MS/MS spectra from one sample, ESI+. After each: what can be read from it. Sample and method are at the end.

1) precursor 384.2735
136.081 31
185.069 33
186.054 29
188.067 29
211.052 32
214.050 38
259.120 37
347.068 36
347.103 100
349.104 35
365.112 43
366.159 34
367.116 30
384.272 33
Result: No confident formula. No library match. Retention time: 4.8 min.

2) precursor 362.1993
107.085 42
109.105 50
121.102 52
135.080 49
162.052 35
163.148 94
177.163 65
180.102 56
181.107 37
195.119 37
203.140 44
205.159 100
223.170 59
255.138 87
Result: By mass alone: 163.148 C12H19+, 121.102 C9H13+. No confident formula. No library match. Retention time: 4.8 min.

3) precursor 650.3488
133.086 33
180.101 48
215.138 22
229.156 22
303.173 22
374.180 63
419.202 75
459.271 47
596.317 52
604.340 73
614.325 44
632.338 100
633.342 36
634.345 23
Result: Losses from the precursor: H2O to 632.338, 2 H2O to 614.325, CH2O2 to 604.340, 3 H2O to 596.317. Ranked ion formulas (unconfirmed): C29H52N3O13+ (96% of fragment height). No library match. Retention time: 4.8 min.

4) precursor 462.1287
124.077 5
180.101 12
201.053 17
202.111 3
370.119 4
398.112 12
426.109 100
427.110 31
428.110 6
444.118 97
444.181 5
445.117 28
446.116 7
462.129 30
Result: Losses from the precursor: H2O to 444.118, 2 H2O to 426.109, CH2O2 + H2O to 398.112. Ranked ion formulas (unconfirmed): C21H21FN3O8+ (83% of fragment height). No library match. Retention time: 5.1 min.

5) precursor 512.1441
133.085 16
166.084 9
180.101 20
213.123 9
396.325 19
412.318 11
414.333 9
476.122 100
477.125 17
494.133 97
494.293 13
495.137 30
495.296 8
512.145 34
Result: Losses from the precursor: H2O to 494.133, 2 H2O to 476.122. No confident formula. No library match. Retention time: 5.2 min.

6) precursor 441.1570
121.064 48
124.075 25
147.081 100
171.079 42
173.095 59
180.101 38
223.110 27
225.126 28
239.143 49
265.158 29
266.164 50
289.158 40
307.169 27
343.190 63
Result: Tentatively CC12C=CC(=O)C=C1CCC1C2C(O)CC2(C)C1CCC2(O)C(=O)COS(=O)(=O)O or a related isomer (C21H28O8S, [M+H]+). Class: Steroids and steroid derivatives. Retention time: 5.2 min.
Structure candidates for C21H28O8S [M+H]+, most likely first: CC12C=CC(=O)C=C1CCC1C2C(O)CC2(C)C1CCC2(O)C(=O)COS(=O)(=O)O (0.43); CC12C=CC(=O)C=C1CCC1C2C(O)CC2(C)C1CCC2(OS(=O)(=O)O)C(=O)CO (0.15); none of these (0.42)

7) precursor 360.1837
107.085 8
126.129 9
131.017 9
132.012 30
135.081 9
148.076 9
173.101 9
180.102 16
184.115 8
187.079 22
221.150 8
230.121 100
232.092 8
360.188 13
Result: By mass alone: 173.101 C6H13N4O2+, 126.129 C8H16N+. Ranked ion formulas (unconfirmed): C17H30NO5S+ (80% of fragment height). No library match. Retention time: 5.2 min.

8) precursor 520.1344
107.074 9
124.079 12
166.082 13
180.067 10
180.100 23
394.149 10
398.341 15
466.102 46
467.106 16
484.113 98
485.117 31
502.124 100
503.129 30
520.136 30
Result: Losses from the precursor: H2O to 502.124, 2 H2O to 484.113, 3 H2O to 466.102. Ranked ion formulas (unconfirmed): C26H22N3O9+ (78% of fragment height). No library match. Retention time: 5.3 min.

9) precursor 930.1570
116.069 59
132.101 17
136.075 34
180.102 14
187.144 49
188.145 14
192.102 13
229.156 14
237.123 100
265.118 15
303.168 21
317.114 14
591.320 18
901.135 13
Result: By mass alone: 116.069 C5H10NO2+. No confident formula. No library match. Retention time: 5.4 min.

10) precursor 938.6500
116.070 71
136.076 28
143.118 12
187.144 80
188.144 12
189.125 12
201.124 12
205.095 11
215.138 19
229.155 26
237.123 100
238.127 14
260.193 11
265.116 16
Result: By mass alone: 116.070 C5H10NO2+. No confident formula. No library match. Retention time: 5.4 min.

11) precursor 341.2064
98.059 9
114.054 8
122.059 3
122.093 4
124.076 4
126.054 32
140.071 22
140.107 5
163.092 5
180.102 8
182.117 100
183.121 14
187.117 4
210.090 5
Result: Tentative composition C17H29N2O5+. Retention time: 5.5 min.

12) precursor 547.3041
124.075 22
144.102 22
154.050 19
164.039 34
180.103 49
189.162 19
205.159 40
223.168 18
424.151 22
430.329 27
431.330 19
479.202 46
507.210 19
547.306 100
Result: No confident formula. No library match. Retention time: 5.5 min.

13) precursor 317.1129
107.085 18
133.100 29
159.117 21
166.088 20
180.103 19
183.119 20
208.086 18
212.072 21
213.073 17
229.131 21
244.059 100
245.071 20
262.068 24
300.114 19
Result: By mass alone: 159.117 C12H15+, 107.085 C8H11+. No confident formula. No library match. Retention time: 5.6 min.

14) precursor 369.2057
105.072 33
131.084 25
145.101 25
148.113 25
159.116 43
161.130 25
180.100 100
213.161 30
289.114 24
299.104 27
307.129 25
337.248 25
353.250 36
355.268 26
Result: Tentative composition C23H29O4+. Much of the strong signal is not assigned to this ion. Retention time: 5.7 min.

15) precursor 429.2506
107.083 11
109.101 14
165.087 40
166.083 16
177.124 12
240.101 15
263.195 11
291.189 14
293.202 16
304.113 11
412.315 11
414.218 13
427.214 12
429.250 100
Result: By mass alone: 109.101 C8H13+. No confident formula. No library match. Retention time: 5.8 min.

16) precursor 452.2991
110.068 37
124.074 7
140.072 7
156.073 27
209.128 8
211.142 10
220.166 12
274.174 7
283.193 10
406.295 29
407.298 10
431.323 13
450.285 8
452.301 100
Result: Losses from the precursor: CH2O2 to 406.295. No confident formula. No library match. Retention time: 5.8 min.

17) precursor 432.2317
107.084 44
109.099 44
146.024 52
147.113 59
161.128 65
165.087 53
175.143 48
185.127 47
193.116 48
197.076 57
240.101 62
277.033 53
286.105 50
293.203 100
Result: No confident formula. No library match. Retention time: 5.8 min.

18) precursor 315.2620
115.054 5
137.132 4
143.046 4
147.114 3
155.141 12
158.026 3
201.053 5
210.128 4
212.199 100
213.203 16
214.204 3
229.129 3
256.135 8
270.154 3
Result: Ranked ion formulas (unconfirmed): C17H35N2O3+ (44% of fragment height). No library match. Retention time: 5.9 min.

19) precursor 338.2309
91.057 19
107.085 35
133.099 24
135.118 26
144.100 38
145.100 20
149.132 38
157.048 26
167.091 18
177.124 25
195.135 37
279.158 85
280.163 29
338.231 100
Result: Losses from the precursor: C3H9N to 279.158. Tentative composition C19H32NO4+. Retention time: 6.0 min.

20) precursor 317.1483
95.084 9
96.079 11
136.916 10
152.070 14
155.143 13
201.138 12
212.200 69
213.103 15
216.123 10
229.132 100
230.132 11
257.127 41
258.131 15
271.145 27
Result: Losses from the precursor: C2H4O2 to 257.127. Tentative composition C17H21N2O4+. Retention time: 6.0 min.

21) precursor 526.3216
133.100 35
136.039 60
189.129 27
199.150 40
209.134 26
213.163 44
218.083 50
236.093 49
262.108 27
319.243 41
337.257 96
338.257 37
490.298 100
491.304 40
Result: Losses from the precursor: 2 H2O to 490.298. Tentative composition C28H48NO6S+. Retention time: 6.1 min.

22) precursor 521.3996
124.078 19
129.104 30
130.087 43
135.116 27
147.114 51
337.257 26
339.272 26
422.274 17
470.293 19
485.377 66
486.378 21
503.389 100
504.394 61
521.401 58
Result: Losses from the precursor: H2O to 503.389, 2 H2O to 485.377. By mass alone: 130.087 C6H12NO2+. No confident formula. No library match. Retention time: 6.3 min.

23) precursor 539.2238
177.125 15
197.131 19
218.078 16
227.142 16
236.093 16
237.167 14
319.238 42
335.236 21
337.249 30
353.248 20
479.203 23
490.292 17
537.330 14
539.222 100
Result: Losses from the precursor: C2H4O2 to 479.203. Ion C28H36NaO9+, likely [M+Na]+ of C28H36O9; structure open. Another ion of the same compound would help confirm this. Retention time: 6.5 min.

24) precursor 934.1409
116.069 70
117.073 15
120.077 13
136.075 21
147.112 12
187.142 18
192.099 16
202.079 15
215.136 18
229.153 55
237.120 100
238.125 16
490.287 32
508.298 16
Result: [M+Na]+ of C27H44N7O20P3S; probably 3-Hydroxy-3-methylglutaryl-CoA, CC(O)(CC(=O)O)CC(=O)SCCNC(=O)CCNC(=O)C(O)C(C)(C)COP(=O)(O)OP(=O)(O)OCC1OC(n2cnc3c(N)ncnc32)C(O)C1OP(=O)(O)O or a near isomer. A better scan would help confirm this. Retention time: 6.7 min.
Structure candidates for C27H44N7O20P3S [M+Na]+, most likely first: 3-Hydroxy-3-methylglutaryl-CoA, CC(O)(CC(=O)O)CC(=O)SCCNC(=O)CCNC(=O)C(O)C(C)(C)COP(=O)(O)OP(=O)(O)OCC1OC(n2cnc3c(N)ncnc32)C(O)C1OP(=O)(O)O (0.40); 3-Hydroxyadipyl-CoA, CC(C)(COP(=O)(O)OP(=O)(O)OCC1OC(n2cnc3c(N)ncnc32)C(O)C1OP(=O)(O)O)C(O)C(=O)NCCC(=O)NCCSC(=O)CC(O)CCC(=O)O (0.04); none of these (0.56)

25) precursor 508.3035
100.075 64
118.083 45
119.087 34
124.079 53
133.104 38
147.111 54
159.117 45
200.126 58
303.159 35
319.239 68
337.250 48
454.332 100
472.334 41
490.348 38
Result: By mass alone: 159.117 C12H15+, 147.111 C6H15N2O2+. No confident formula. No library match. Retention time: 6.7 min.

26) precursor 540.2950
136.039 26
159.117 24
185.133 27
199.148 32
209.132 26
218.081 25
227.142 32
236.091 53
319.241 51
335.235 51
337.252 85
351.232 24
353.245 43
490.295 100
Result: By mass alone: 159.117 C12H15+. Ranked ion formulas (unconfirmed): C31H42NO7+ (100% of fragment height). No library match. Retention time: 6.7 min.

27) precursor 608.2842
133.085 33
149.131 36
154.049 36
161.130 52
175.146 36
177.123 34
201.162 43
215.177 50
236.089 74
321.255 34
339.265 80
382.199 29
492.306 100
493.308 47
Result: No confident formula. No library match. Retention time: 6.8 min.

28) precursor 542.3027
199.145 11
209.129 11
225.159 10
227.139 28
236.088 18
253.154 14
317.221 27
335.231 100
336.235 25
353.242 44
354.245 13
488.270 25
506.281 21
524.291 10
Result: Losses from the precursor: H2O to 524.291, 2 H2O to 506.281, 3 H2O to 488.270. No confident formula. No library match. Retention time: 7.1 min.

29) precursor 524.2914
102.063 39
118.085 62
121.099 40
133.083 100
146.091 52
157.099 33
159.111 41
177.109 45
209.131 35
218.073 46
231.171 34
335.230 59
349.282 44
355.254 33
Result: By mass alone: 146.091 C5H12N3O2+, 118.085 C5H12NO2+. No confident formula. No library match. Retention time: 7.1 min.

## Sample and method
The study covers: Homo sapiens, Rattus norvegicus
Acquired on: maXis
Preparation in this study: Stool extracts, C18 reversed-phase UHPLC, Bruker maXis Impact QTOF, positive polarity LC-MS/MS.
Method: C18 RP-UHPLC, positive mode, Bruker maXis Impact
Material: stool
Dataset: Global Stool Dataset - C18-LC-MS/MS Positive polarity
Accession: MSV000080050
